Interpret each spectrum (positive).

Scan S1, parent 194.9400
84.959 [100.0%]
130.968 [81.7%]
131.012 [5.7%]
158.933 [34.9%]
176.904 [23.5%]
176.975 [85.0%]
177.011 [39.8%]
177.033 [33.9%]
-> Reads as inorganic or metal-containing ion. This scan alone may not settle the call. Confidence 0.78. RT 23.7 min.

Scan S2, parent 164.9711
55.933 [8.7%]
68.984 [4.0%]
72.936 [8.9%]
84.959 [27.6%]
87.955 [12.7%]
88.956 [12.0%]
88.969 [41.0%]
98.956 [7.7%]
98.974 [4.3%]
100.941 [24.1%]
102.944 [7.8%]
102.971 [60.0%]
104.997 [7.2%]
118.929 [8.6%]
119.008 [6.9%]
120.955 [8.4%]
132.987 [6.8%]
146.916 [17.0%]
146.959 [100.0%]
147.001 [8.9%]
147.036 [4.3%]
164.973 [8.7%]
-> Ion formula probably C3H2ClN2O4+. Confidence 0.66. RT 24.2 min.
Peak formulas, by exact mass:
  102.971 C2ClN2O+ loss of CH2O3
  146.959 C3ClN2O3+ loss of H2O

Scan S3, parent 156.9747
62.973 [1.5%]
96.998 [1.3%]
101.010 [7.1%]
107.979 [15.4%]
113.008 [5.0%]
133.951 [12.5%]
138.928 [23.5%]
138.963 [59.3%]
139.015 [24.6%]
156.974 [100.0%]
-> Reads as inorganic or metal-containing ion. Confidence 0.80. RT 24.3 min.

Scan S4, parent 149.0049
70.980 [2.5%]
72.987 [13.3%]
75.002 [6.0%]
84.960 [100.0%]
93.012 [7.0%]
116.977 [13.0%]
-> Reads as inorganic or metal-containing ion. Confidence 0.80. RT 23.8 min.

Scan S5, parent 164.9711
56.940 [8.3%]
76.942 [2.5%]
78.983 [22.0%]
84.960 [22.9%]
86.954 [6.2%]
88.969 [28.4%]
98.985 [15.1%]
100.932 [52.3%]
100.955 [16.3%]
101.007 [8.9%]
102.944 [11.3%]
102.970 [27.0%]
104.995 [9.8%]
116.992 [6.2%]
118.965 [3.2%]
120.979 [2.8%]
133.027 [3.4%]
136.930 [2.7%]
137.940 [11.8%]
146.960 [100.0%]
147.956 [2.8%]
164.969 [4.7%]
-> Reads as inorganic or metal-containing ion. Confidence 0.80. RT 23.7 min.

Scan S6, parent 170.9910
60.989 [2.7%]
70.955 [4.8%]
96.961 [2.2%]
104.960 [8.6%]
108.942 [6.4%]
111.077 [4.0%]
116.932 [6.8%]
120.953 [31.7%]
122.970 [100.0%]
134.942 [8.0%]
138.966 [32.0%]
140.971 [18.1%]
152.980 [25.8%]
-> Reads as inorganic or metal-containing ion. Confidence 0.80. RT 24.0 min.

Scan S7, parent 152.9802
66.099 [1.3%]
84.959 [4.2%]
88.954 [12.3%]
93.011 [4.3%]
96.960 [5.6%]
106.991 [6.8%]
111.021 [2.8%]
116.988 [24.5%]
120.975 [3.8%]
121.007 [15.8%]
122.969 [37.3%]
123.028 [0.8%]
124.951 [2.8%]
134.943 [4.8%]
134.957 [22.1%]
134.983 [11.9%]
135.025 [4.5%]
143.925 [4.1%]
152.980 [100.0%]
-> Reads as inorganic or metal-containing ion. This scan alone may not settle the call. Confidence 0.78. RT 24.1 min.

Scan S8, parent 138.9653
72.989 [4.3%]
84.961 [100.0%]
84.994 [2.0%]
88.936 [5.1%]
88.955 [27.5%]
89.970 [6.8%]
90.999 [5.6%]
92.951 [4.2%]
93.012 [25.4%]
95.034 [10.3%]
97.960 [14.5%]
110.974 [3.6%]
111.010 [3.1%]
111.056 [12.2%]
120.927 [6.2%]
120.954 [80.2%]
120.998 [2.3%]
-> Reads as inorganic or metal-containing ion. Confidence 0.80. RT 24.1 min.

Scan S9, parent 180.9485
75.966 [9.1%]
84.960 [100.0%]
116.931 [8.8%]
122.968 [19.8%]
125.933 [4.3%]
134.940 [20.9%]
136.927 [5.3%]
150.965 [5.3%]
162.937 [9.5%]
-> Reads as inorganic or metal-containing ion. Confidence 0.80. RT 24.1 min.

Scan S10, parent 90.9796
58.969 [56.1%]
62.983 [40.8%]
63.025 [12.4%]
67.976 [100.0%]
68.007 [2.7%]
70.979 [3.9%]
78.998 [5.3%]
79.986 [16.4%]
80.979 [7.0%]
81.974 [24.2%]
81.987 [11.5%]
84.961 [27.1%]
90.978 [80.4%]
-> Reads as inorganic or metal-containing ion. Confidence 0.80. RT 24.1 min.

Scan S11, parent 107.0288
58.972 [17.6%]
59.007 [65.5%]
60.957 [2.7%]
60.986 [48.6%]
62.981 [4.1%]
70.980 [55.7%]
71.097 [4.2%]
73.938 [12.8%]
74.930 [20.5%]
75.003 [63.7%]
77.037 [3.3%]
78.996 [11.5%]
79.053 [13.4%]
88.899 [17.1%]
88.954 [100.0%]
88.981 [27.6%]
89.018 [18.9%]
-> Losses from the precursor: H2O to 89.018, CH4O to 75.003, C2H6O to 60.986. RT 24.2 min.

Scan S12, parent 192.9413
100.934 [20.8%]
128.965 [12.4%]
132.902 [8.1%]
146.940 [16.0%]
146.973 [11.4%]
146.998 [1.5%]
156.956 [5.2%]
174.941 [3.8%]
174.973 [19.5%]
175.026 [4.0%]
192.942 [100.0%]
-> Reads as inorganic or metal-containing ion. This scan alone may not settle the call. Confidence 0.76. RT 24.0 min.

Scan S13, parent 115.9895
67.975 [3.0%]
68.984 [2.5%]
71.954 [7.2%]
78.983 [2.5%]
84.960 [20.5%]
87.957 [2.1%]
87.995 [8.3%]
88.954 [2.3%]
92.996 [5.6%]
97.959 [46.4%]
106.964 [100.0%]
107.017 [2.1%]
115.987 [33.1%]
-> Reads as inorganic or metal-containing ion. Confidence 0.80. RT 24.3 min.

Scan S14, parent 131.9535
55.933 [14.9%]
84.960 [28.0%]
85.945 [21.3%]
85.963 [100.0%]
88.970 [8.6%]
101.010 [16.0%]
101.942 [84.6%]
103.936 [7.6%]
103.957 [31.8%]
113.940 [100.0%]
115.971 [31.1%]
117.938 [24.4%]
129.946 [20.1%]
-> Reads as inorganic or metal-containing ion. Confidence 0.80. RT 23.9 min.

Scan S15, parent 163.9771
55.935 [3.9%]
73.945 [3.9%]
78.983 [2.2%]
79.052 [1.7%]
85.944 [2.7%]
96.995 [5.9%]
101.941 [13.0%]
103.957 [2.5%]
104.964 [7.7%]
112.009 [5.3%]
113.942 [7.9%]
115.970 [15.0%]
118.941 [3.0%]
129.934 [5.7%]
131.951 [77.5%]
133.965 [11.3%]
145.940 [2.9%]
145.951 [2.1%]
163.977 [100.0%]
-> Reads as inorganic or metal-containing ion. Confidence 0.80. RT 23.8 min.

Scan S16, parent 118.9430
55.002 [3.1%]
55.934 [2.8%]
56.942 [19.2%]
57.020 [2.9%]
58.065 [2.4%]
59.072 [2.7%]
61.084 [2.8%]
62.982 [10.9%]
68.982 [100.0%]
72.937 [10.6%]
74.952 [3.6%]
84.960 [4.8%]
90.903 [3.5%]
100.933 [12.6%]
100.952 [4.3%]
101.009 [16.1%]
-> Reads as inorganic or metal-containing ion. Confidence 0.80. RT 24.3 min.

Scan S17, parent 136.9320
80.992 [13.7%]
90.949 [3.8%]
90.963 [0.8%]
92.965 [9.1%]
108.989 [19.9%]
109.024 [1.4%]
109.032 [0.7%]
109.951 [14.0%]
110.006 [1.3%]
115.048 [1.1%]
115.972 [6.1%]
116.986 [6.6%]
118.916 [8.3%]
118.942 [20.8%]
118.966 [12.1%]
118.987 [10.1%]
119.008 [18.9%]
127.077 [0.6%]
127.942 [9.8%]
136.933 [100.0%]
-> Reads as inorganic or metal-containing ion. Confidence 0.80. RT 23.8 min.

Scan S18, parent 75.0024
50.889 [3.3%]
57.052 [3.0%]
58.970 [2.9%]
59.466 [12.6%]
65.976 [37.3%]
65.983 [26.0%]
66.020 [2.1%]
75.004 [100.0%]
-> Reads as inorganic or metal-containing ion. This scan alone may not settle the call. Confidence 0.78. RT 24.2 min.

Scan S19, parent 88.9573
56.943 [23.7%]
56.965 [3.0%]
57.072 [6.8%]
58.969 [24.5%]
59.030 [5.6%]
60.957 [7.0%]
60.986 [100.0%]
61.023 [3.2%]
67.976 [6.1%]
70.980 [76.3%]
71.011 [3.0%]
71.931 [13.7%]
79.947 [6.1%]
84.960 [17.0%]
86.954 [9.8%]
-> Reads as inorganic or metal-containing ion. Confidence 0.80. RT 24.2 min.

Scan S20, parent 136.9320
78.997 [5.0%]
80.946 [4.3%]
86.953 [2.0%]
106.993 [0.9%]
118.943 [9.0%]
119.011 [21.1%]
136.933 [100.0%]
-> Reads as inorganic or metal-containing ion. Confidence 0.80. RT 24.3 min.

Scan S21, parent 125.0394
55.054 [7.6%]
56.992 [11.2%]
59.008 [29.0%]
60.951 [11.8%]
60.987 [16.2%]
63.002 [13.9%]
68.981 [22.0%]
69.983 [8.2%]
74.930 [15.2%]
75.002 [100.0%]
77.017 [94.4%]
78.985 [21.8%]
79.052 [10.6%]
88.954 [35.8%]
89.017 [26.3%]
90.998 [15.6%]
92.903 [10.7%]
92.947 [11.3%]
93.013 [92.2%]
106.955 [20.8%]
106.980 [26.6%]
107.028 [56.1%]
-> Probably not a sample metabolite as such: aluminium adduct ion, AlC2H10O4+. Confidence 0.68. RT 24.0 min.

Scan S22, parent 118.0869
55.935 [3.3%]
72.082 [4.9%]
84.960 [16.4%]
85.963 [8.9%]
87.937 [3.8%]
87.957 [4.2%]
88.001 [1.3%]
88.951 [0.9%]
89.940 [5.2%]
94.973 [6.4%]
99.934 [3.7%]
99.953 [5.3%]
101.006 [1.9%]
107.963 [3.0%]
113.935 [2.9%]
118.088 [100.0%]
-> Ion formula probably C5H12NO2+. RT 23.8 min.

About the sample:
Sample origin: Mus musculus
Instrument: 6545 Q-TOF LC/MS
Preparation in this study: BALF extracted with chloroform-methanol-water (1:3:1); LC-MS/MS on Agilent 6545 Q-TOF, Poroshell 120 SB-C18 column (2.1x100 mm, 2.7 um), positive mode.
Extract: chloroform-methanol-water (1:3:1)
Treatment: LPS ARDS plus IL10 engineered EVs
Material: bronchoalveolar lavage fluid
Latitude and longitude as deposited: 40.00 N, 83.02 W
Health: ARDS model
Data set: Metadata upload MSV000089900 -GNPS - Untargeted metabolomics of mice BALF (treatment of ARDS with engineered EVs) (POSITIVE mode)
